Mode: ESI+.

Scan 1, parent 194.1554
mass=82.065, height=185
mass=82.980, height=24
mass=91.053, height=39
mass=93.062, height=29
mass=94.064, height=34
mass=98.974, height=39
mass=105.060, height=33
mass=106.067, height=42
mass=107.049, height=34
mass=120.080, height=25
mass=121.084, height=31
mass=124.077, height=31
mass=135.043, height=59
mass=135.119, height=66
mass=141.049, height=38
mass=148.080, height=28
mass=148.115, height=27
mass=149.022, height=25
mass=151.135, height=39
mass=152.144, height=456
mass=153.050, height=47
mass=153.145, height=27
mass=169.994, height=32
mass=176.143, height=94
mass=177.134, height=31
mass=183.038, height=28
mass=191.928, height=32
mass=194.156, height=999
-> Best ion formula, uncertain: C12H20NO+. RT 3.1 min.
Peaks:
- 82.065 = C5H8N+ (loss of C7H12O)
- 107.049 = C7H7O+ (loss of C5H13N)
- 120.080 = C8H10N+ (loss of C4H10O)
- 152.144 = C10H18N+ (loss of C2H2O)
- 176.143 = C12H18N+ (loss of H2O)
- 194.156 = C12H20NO+ precursor

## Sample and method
Sample origin: Homo sapiens
Mass spectrometer: maXis
Run details: cesarean delivery: No; treatment: antibiotic use: Never; material: stool; extract: 90% ethanol; clinical group: rotavirus vaccine responder
Dataset: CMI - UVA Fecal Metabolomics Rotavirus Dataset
Tags: CMI, GNPS, Fecal, Metabolomics
Accession: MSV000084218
